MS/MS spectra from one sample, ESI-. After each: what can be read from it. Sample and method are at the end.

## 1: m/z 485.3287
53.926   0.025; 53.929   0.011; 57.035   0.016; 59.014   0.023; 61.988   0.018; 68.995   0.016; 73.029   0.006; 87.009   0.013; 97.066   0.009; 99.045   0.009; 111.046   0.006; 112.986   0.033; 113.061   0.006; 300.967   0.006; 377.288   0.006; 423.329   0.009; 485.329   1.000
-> Fragments with one fitting formula: 113.061 C6H9O2-, 111.046 C6H7O2-, 99.045 C5H7O2-, 97.066 C6H9O-, 87.009 C3H3O3-, 59.014 C2H3O2-, 57.035 C3H5O-. Elutes at 2.0 min. Collision energy 28.

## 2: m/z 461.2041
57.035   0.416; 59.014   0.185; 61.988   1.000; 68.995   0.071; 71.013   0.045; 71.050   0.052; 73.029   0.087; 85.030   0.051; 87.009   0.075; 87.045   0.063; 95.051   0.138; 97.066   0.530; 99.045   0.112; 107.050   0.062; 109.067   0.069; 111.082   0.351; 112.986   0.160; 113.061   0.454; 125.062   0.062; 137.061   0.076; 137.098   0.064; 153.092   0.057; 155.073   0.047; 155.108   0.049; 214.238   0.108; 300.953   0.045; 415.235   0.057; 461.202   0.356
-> Ion formula probably C21H33O11-. (p = 0.71). Elutes at 2.0 min. Collision energy 28.
Fragment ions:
- m/z 461.202 C21H33O11- precursor
- m/z 155.108 C9H15O2-
- m/z 153.092 C9H13O2-
- m/z 137.098 C9H13O-
- m/z 137.061 C8H9O2-
- m/z 125.062 C7H9O2-
- m/z 113.061 C6H9O2-
- m/z 111.082 C7H11O-
- m/z 109.067 C7H9O-
- m/z 107.050 C7H7O-
- m/z 99.045 C5H7O2-
- m/z 97.066 C6H9O-
- m/z 95.051 C6H7O-
- m/z 87.045 C4H7O2-
- m/z 87.009 C3H3O3-
- m/z 85.030 C4H5O2-
- m/z 73.029 C3H5O2-
- m/z 71.050 C4H7O-
- m/z 71.013 C3H3O2-
- m/z 59.014 C2H3O2-
- m/z 57.035 C3H5O-

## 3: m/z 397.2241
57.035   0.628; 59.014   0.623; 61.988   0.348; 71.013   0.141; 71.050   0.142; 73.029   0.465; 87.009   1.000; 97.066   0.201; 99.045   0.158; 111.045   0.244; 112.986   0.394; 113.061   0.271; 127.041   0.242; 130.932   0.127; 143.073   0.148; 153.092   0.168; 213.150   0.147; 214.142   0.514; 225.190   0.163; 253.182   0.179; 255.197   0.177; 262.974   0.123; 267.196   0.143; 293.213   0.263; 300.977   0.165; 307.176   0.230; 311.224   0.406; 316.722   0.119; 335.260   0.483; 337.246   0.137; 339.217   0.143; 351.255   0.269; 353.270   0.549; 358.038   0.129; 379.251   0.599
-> Ion formula probably C21H33O7-. (p = 0.76) The spectrum may be mixed. Elutes at 2.0 min. Collision energy 28.
Fragment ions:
- m/z 339.217 C19H31O5- loss of C2H2O2
- m/z 311.224 C18H31O4- loss of C3H2O3
- m/z 307.176 C14H27O7- loss of C7H6
- m/z 293.213 C18H29O3-
- m/z 267.196 C16H27O3-
- m/z 255.197 C15H27O3-
- m/z 253.182 C15H25O3-
- m/z 213.150 C12H21O3-
- m/z 153.092 C9H13O2-
- m/z 127.041 C6H7O3-
- m/z 113.061 C6H9O2-
- m/z 111.045 C6H7O2-
- m/z 99.045 C5H7O2-
- m/z 97.066 C6H9O-
- m/z 87.009 C3H3O3-
- m/z 73.029 C3H5O2-
- m/z 71.050 C4H7O-
- m/z 71.013 C3H3O2-
- m/z 59.014 C2H3O2-
- m/z 57.035 C3H5O-

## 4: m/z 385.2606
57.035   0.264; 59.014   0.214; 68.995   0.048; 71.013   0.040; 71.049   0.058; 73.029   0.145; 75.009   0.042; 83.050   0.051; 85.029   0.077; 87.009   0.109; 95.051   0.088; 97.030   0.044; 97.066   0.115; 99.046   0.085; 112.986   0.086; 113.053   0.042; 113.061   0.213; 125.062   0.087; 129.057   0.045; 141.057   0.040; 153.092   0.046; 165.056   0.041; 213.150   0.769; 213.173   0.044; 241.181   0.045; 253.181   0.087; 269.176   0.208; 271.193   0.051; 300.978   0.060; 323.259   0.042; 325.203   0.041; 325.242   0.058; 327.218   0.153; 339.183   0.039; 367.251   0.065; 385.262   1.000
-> Likely formula C21H38O6 ([M-H]-, ion C21H37O6-). (p = 0.70) The spectrum may be mixed. Elutes at 2.0 min. Collision energy 28.
Fragment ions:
- m/z 385.262 C21H37O6- precursor
- m/z 367.251 C21H35O5- loss of H2O
- m/z 327.218 C18H31O5- loss of C3H6O
- m/z 325.203 C18H29O5- loss of C3H8O
- m/z 323.259 C20H35O3- loss of CH2O3
- m/z 269.176 C15H25O4-
- m/z 253.181 C15H25O3-
- m/z 241.181 C14H25O3-
- m/z 213.150 C12H21O3-
- m/z 165.056 C9H9O3-
- m/z 153.092 C9H13O2-
- m/z 141.057 C7H9O3-
- m/z 129.057 C6H9O3-
- m/z 125.062 C7H9O2-
- m/z 113.061 C6H9O2-
- m/z 99.046 C5H7O2-
- m/z 97.066 C6H9O-
- m/z 97.030 C5H5O2-
- m/z 95.051 C6H7O-
- m/z 87.009 C3H3O3-
- m/z 85.029 C4H5O2-
- m/z 83.050 C5H7O-
- m/z 75.009 C2H3O3-
- m/z 73.029 C3H5O2-
- m/z 71.049 C4H7O-
- m/z 71.013 C3H3O2-
- m/z 59.014 C2H3O2-
- m/z 57.035 C3H5O-
Possible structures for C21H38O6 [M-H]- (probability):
- 6-deoxyerythronolide B, CCC1OC(=O)C(C)C(O)C(C)C(O)C(C)CC(C)C(=O)C(C)C(O)C1C 18%
- CCCC1OC(=O)C(C)C(O)C(C)C(O)C(C)CCC(=O)C(C)C(O)C1C 4%
- not listed 78%

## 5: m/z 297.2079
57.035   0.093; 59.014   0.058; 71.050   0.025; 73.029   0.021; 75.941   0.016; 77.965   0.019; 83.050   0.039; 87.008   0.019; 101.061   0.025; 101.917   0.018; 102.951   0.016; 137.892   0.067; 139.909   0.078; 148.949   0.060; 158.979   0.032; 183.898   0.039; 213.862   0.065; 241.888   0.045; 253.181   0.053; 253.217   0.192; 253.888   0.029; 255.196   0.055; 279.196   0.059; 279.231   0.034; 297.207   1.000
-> Ion formula probably C17H29O4-. The spectrum may be mixed. Elutes at 2.0 min. Collision energy 28.

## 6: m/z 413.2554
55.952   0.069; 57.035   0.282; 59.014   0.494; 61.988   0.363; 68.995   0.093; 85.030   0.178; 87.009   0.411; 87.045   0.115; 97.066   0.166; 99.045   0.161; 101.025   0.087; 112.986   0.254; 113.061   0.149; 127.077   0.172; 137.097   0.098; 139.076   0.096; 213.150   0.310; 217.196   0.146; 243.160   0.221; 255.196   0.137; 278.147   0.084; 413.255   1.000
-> Ion formula probably C22H37O7-. Another ion of the same compound would help confirm this. (p = 0.68) The spectrum may be mixed. Elutes at 2.0 min. Collision energy 28.
Fragment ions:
- m/z 413.255 C22H37O7- precursor
- m/z 255.196 C15H27O3-
- m/z 243.160 C13H23O4-
- m/z 217.196 C16H25-
- m/z 213.150 C12H21O3-
- m/z 139.076 C8H11O2-
- m/z 137.097 C9H13O-
- m/z 127.077 C7H11O2-
- m/z 113.061 C6H9O2-
- m/z 101.025 C4H5O3-
- m/z 99.045 C5H7O2-
- m/z 97.066 C6H9O-
- m/z 87.045 C4H7O2-
- m/z 87.009 C3H3O3-
- m/z 85.030 C4H5O2-
- m/z 59.014 C2H3O2-
- m/z 57.035 C3H5O-

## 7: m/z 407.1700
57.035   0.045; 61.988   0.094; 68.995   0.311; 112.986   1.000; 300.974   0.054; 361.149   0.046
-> Tentatively CC(C)(C)C1=CC(O)(CCC(=O)O)C=C(C(C)(C)C)C1=O (C17H26O4, [M+CF3COO]-). Another ion of the same compound would help confirm this. (p = 0.61). Elutes at 2.1 min. Collision energy 28.
Fragment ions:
- m/z 361.149 C17H23F2O6- loss of C2H3F
- m/z 112.986 C2F3O2-
- m/z 68.995 CF3-
- m/z 57.035 C3H5O-

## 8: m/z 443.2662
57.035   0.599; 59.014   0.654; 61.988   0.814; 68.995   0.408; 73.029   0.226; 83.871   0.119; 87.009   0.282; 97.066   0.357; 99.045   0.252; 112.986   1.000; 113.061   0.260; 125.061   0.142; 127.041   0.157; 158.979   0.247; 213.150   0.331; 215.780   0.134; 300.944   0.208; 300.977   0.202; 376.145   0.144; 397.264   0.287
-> Ion formula probably C23H39O8-. Another ion of the same compound would help confirm this. The spectrum may be mixed. Elutes at 2.1 min. Collision energy 28.

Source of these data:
Organism: Mus musculus
Acquired on: Thermo Q Exactive HF hybrid Orbitrap
This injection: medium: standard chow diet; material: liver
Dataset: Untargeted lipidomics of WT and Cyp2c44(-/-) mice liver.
